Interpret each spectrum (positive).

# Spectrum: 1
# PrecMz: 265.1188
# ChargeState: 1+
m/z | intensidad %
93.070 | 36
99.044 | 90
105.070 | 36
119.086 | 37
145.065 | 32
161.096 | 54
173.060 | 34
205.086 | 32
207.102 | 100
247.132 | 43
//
[M+H]+ of C13H16N2O4, probably Phenylacetylglutamine, NC(=O)CCC(NC(=O)Cc1ccccc1)C(=O)O. Class: Carboxylic acids and derivatives. This scan alone may not settle the call. Eluted at 246 s.
Chance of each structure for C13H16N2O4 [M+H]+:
  Phenylacetylglutamine, NC(=O)CCC(NC(=O)Cc1ccccc1)C(=O)O: 75%
  (2-phenylacetyl) (2S)-2,5-diamino-5-oxopentanoate, NC(=O)CCC(N)C(=O)OC(=O)Cc1ccccc1: 4%
  something else: 21%
Annotated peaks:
  93.070 C7H9+
  99.044 C5H7O2+
  105.070 C8H9+
  119.086 C9H11+
  145.065 C10H9O+
  161.096 C11H13O+
  173.060 C11H9O2+
  205.086 C12H13O3+
  207.102 C12H15O3+

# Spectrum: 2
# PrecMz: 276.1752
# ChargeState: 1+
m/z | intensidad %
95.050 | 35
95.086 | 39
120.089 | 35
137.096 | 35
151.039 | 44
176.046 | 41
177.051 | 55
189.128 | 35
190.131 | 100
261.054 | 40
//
Best ion formula, uncertain: C20H22N+. This scan alone may not settle the call. Eluted at 246 s.

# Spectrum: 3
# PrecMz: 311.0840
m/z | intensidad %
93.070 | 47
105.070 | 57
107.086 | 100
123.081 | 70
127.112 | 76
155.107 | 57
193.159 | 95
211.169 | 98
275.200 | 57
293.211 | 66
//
Likely Sulfadimethoxine, COc1cc(NS(=O)(=O)c2ccc(N)cc2)nc(OC)n1 or a close isomer (C12H14N4O4S, [M+H]+). This scan alone may not settle the call. Eluted at 246 s.
Chance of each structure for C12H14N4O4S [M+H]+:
  Sulfadimethoxine, COc1cc(NS(=O)(=O)c2ccc(N)cc2)nc(OC)n1: 35%
  Sulfadoxine, COc1ncnc(NS(=O)(=O)c2ccc(N)cc2)c1OC: 7%
  sulphamoprine, COc1cc(OC)nc(NS(=O)(=O)c2ccc(N)cc2)n1: 5%
  something else: 53%
Annotated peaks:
  93.070 C7H9+
  105.070 C8H9+
  107.086 C8H11+
  123.081 C8H11O+
  155.107 C9H15O2+

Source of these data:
Source given for the study: chemicals
Mass spectrometer: Q Exactive Plus
Material: phenylacetyl L-glutamine
Setting: Glass surface
Dose: 0.1 uM
Time: 10080 min
Project: Swabbing Project Massive Documents data
